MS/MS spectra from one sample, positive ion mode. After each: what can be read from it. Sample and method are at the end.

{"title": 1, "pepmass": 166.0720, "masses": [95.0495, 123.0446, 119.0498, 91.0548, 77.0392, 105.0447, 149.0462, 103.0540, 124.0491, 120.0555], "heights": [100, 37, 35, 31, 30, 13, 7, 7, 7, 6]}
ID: Likely formula C6H7N5O ([M+H]+, ion C6H8N5O+). Elutes at 0.3 min.

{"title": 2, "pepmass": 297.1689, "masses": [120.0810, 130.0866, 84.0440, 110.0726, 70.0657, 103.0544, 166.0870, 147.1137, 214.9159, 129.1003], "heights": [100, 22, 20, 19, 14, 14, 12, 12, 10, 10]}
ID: Low-mass fragments fit 147.1137 C6H15N2O2+, 130.0866 C6H12NO2+, 120.0810 C8H10N+, 103.0544 C8H7+, 84.0440 C4H6NO+, 70.0657 C4H8N+. Commonly read as 120.0810 (phenylalanine immonium), 84.0440 (glutamate or glutamine fragment), though other structures fit. Elutes at 1.1 min.

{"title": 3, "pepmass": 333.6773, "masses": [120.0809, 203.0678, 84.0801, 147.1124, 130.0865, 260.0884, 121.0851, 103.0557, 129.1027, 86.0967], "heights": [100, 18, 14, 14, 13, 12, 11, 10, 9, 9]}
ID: Low-mass fragments fit 130.0865 C6H12NO2+, 129.1027 C6H13N2O+, 120.0809 C8H10N+, 86.0967 C5H12N+. Commonly read as 120.0809 (phenylalanine immonium), though other structures fit. Elutes at 2.5 min.

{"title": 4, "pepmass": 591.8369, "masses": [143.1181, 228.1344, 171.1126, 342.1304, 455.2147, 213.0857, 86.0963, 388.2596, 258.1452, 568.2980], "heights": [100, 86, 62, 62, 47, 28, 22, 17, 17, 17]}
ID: Low-mass fragments fit 143.1181 C7H15N2O+, 86.0963 C5H12N+. Commonly read as 86.0963 (leucine or isoleucine immonium), though other structures fit. Elutes at 3.5 min.

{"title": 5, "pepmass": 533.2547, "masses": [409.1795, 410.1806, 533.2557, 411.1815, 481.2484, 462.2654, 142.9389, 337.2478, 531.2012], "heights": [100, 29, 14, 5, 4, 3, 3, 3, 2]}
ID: No annotation. Elutes at 4.5 min.

{"title": 6, "pepmass": 851.3979, "masses": [437.1929, 438.1972, 127.0369, 439.2021, 187.0601, 109.0285, 247.0796, 819.4974, 439.3563], "heights": [100, 19, 14, 9, 9, 9, 9, 6, 5], "label": ["C24H30NaO6+", "", "C4H8NaO3+", "", "C8H11O5+", "C6H5O2+", "C8H16NaO7+", "", ""]}
ID: Best ion formula, uncertain: C48H60NaO12+. Elutes at 5.8 min.

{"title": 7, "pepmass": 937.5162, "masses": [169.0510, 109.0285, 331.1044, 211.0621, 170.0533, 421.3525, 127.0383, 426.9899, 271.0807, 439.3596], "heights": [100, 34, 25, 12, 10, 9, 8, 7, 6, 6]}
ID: Ion formula C49H77O17+; adduct and structure open. A better scan would help confirm this. Elutes at 6.6 min.

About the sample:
Species: Acinonyx jubatus
Mass spectrometer: maXis
Preparation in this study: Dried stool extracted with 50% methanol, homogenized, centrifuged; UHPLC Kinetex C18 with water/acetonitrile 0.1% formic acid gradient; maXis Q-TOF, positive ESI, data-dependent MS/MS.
Health: healthy
Material: feces
Dataset: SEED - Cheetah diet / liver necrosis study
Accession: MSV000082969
